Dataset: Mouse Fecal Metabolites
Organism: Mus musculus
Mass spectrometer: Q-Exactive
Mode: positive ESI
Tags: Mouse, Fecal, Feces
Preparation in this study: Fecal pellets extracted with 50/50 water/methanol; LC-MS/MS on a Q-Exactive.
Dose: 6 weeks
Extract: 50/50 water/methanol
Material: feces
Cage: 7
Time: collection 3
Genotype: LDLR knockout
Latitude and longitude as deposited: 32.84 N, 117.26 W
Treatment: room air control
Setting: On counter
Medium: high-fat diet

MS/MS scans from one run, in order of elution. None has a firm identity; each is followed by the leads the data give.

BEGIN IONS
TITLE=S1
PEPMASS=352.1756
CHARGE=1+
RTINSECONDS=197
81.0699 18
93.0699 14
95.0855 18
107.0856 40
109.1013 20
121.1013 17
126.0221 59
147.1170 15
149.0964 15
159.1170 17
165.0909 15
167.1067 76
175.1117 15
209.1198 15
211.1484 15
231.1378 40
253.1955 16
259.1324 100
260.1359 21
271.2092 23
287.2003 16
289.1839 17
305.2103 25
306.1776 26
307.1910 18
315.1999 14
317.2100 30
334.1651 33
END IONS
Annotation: Best ion formula, uncertain: C18H26NO6+. This ion alone may not settle the call.
Annotated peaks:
- m/z 334.1651 C18H24NO5+ (H2O lost)
- m/z 259.1324 C16H19O3+ (C2H7NO3 lost)
- m/z 231.1378 C15H19O2+
- m/z 211.1484 C16H19+
- m/z 209.1198 C15H15N+•
- m/z 175.1117 C12H15O+
- m/z 167.1067 C10H15O2+
- m/z 165.0909 C10H13O2+
- m/z 159.1170 C12H15+
- m/z 149.0964 C10H13O+
- m/z 147.1170 C11H15+
- m/z 121.1013 C9H13+
- m/z 109.1013 C8H13+
- m/z 107.0856 C8H11+
- m/z 95.0855 C7H11+
- m/z 93.0699 C7H9+
- m/z 81.0699 C6H9+

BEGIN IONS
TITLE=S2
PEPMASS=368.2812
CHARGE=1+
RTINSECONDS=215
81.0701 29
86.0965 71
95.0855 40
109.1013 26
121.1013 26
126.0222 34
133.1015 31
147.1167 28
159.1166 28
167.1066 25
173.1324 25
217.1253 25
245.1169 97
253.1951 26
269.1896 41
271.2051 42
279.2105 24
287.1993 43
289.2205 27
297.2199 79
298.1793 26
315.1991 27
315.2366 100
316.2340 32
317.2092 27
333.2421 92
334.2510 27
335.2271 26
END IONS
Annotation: Best ion formula, uncertain: C21H38NO4+.
Annotated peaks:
- m/z 334.2510 C21H34O3+•
- m/z 333.2421 C21H33O3+ (H2O + NH3 lost)
- m/z 297.2199 C21H29O+ (H9NO3 lost)
- m/z 287.1993 C19H27O2+ (C2H11NO2 lost)
- m/z 279.2105 C21H27+ (H11NO4 lost)
- m/z 271.2051 C19H27O+ (C2H11NO3 lost)
- m/z 269.1896 C19H25O+ (C2H13NO3 lost)
- m/z 253.1951 C19H25+
- m/z 173.1324 C13H17+
- m/z 167.1066 C10H15O2+
- m/z 159.1166 C12H15+
- m/z 147.1167 C11H15+
- m/z 133.1015 C10H13+
- m/z 121.1013 C9H13+
- m/z 109.1013 C8H13+
- m/z 95.0855 C7H11+
- m/z 86.0965 C5H12N+
- m/z 81.0701 C6H9+

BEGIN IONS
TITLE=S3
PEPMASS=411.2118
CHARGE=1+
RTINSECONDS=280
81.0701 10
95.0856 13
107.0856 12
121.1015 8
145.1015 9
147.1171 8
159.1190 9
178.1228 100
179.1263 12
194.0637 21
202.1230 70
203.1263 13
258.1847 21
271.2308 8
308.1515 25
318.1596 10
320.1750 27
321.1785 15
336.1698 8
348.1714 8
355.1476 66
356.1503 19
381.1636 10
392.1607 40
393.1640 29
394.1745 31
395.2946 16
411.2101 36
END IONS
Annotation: Neutral losses: C4H8 to 355.1476. Low-mass fragments fit 147.1171 C11H15+, 145.1015 C11H13+, 121.1015 C9H13+, 107.0856 C8H11+, 95.0856 C7H11+, 81.0701 C6H9+.

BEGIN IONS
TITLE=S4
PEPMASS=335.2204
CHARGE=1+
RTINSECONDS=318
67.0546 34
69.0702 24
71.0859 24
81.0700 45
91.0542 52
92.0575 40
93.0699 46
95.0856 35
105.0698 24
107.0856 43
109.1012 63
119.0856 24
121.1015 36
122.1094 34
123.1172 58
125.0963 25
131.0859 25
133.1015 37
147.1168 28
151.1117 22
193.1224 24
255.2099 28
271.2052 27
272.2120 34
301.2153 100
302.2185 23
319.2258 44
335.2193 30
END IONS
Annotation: Likely formula C20H30O4 ([M+H]+, ion C20H31O4+).
Structure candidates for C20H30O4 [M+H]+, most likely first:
- 9,13-Epidioxy-8(14)-abieten-18-oic acid, CC(C)C12C=C3CCC4C(C)(C(=O)O)CCCC4(C)C3(CC1)OO2 (6%)
- CC(C)(OO)C1=CC2=CCC3C(C)(C(=O)O)CCCC3(C)C2CC1 (5%)
- CC(C)C1=CC23CCC4C(C)(C(=O)O)CCCC4(C)C2CC1OO3 (4%)
- none of these (85%)
Annotated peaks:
- m/z 335.2193 C20H31O4+ (precursor)
- m/z 272.2120 C19H28O+•
- m/z 271.2052 C19H27O+ (CH2O2 + H2O lost)
- m/z 255.2099 C19H27+ (CH4O4 lost)
- m/z 193.1224 C12H17O2+
- m/z 151.1117 C10H15O+
- m/z 147.1168 C11H15+
- m/z 133.1015 C10H13+
- m/z 131.0859 C10H11+
- m/z 125.0963 C8H13O+
- m/z 123.1172 C9H15+
- m/z 121.1015 C9H13+
- m/z 119.0856 C9H11+
- m/z 109.1012 C8H13+
- m/z 107.0856 C8H11+
- m/z 105.0698 C8H9+
- m/z 95.0856 C7H11+
- m/z 93.0699 C7H9+
- m/z 91.0542 C7H7+
- m/z 81.0700 C6H9+
- m/z 71.0859 C5H11+
- m/z 69.0702 C5H9+
- m/z 67.0546 C5H7+

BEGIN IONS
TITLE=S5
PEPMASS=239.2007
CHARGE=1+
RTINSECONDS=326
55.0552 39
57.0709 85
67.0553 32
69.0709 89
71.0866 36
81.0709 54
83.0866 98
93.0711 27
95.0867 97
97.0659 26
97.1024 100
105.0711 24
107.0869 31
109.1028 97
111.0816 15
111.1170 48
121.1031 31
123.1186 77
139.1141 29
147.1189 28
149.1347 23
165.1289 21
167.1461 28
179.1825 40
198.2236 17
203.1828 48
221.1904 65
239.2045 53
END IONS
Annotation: Neutral losses: H2O to 221.1904. Low-mass fragments fit 111.1170 C8H15+, 111.0816 C7H11O+, 97.0659 C6H9O+, 95.0867 C7H11+, 93.0711 C7H9+, 83.0866 C6H11+, 81.0709 C6H9+, 71.0866 C5H11+, 69.0709 C5H9+, 67.0553 C5H7+, 57.0709 C4H9+, 55.0552 C4H7+.
